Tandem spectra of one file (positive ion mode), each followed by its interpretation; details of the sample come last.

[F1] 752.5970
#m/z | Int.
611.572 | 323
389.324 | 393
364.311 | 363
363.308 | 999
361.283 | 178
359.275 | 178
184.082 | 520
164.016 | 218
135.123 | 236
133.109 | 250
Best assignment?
No annotation. Retention time: 760 s.

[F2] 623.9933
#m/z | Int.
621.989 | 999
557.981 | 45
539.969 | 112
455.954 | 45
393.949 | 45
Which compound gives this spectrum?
Reads as inorganic or metal-containing ion. Confidence 0.80. Retention time: 822 s.

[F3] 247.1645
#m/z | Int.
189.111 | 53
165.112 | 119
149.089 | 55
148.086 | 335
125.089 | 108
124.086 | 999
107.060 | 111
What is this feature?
Ion formula probably C12H19N6+. Confidence 0.74. Retention time: 978 s.
Peak assignments: 107.060 C6H7N2+; 124.086 C6H10N3+; 148.086 C8H10N3+ (C4H9N3 lost); 165.112 C8H13N4+ (C4H6N2 lost)

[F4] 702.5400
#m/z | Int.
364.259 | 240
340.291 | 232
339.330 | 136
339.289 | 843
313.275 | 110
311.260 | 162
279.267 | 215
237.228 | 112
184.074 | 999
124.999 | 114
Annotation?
Ion formula probably C39H77NO7P+. Class: Glycerophospholipids. Confidence 0.82. Retention time: 983 s.
Peak assignments: 124.999 C2H6O4P+; 184.074 C5H15NO4P+; 279.267 C19H35O+; 313.275 C19H37O3+; 339.289 C21H39O3+; 364.259 C18H39NO4P+

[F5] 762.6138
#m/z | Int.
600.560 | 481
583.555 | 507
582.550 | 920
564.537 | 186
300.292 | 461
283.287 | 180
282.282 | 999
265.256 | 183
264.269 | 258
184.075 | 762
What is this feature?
Losses from the precursor: C6H10O5 to 600.560, C6H12O6 to 582.550. Retention time: 680 s.

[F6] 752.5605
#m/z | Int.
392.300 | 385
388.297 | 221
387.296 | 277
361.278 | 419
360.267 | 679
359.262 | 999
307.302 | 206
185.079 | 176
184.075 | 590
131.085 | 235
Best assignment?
Ion formula probably C43H79NO7P+. Class: Glycerophospholipids. Confidence 0.80. Retention time: 749 s.
Peak assignments: 131.085 C10H11+; 184.075 C12H10NO+; 307.302 C21H39O+

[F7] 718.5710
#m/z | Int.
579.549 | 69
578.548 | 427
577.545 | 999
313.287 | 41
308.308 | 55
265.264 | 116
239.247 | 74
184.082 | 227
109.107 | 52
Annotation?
Probably PC O-32:1, C40H80NO7P, as [M+H]+. This scan alone may not settle the call. Confidence 0.78. Retention time: 754 s.
Peak assignments: 313.287 C23H37+

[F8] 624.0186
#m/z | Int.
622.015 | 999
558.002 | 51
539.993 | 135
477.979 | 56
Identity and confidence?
Reads as inorganic or metal-containing ion. Confidence 0.80. Retention time: 635 s.

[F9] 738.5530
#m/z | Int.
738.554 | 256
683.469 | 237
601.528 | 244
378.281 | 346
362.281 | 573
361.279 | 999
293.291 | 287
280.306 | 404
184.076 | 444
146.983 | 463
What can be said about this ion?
Unknown. Retention time: 749 s.

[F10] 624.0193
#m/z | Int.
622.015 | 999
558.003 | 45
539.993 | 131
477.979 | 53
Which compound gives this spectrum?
Reads as inorganic or metal-containing ion. Confidence 0.80. Retention time: 696 s.

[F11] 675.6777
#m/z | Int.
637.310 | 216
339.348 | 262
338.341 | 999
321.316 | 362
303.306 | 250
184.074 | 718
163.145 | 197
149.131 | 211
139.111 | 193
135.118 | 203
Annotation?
Possibly a dimer of the ion at 338.341. Small ions: 135.118 C10H15+. Retention time: 633 s.

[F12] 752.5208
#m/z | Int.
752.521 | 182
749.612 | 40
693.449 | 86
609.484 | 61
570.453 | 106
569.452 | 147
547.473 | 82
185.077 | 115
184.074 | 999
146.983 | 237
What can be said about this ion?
Ion formula probably C42H75NO8P+. Confidence 0.50. Retention time: 678 s.
Peak assignments: 184.074 C5H15NO4P+; 547.473 C35H63O4+; 693.449 C39H66O8P+ (C3H9N lost); 752.521 C42H75NO8P+ precursor

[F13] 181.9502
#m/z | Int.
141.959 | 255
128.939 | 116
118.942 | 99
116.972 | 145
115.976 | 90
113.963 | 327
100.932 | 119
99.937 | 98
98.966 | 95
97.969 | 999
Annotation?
Reads as inorganic or metal-containing ion. Confidence 0.80. Retention time: 991 s.

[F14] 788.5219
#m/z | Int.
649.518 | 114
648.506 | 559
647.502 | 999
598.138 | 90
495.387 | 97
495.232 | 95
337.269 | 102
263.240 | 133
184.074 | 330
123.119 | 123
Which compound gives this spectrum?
Ion formula probably C45H75NO8P+. Retention time: 678 s.

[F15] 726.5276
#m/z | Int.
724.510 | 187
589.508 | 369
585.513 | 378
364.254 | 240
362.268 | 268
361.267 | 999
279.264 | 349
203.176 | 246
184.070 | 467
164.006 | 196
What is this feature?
Losses from the precursor: C2H8NO4P to 585.513. Retention time: 739 s.

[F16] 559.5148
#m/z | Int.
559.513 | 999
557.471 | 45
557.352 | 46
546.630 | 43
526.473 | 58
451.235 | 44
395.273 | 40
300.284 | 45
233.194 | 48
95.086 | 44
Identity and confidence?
Ion formula probably C34H68N2NaO2+. This ion alone may not settle the call. Retention time: 788 s.

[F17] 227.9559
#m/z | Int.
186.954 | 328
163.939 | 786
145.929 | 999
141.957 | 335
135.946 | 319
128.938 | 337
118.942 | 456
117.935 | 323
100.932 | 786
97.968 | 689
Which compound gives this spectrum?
Losses from the precursor: C3H2O3 to 141.957. Retention time: 1016 s.

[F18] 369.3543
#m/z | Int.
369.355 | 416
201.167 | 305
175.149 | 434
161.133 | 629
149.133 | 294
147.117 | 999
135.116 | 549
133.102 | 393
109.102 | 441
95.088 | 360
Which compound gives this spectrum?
Tentatively 5beta-cholestane-3alpha,7alpha-diol, CC(C)CCCC(C)C1CCC2C3C(O)CC4CC(O)CCC4(C)C3CCC12C or a related isomer (C27H48O2, [M+H-2H2O]+). Class: Steroids and steroid derivatives. Confidence 0.51. Retention time: 724 s.
Peak assignments: 109.102 C8H13+; 133.102 C10H13+; 135.116 C10H15+; 147.117 C11H15+; 149.133 C11H17+; 161.133 C12H17+; 175.149 C13H19+; 369.355 C27H45+ precursor
Structure candidates for C27H48O2 [M+H-2H2O]+, most likely first: 5-beta-cholestan-3-beta,6-beta-diol, CC(C)CCCC(C)C1CCC2C3CC(O)C4CC(O)CCC4(C)C3CCC12C: 0.13; CC(C)CCCC(C)C1CCC2C3CCC4CC(O)CC(O)C4(C)C3CCC12C: 0.06; 5beta-cholestane-3alpha,7alpha-diol, CC(C)CCCC(C)C1CCC2C3C(O)CC4CC(O)CCC4(C)C3CCC12C: 0.05; 5alpha-Hydroxycholesterol, CC(C)CCCC(C)C1CCC2C3CCC4(O)CC(O)CCC4(C)C3CCC12C: 0.05; not listed: 0.71

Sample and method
Source: Homo sapiens
Instrument: maXis
Sample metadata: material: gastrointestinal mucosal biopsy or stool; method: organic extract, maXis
Title: Human dataset
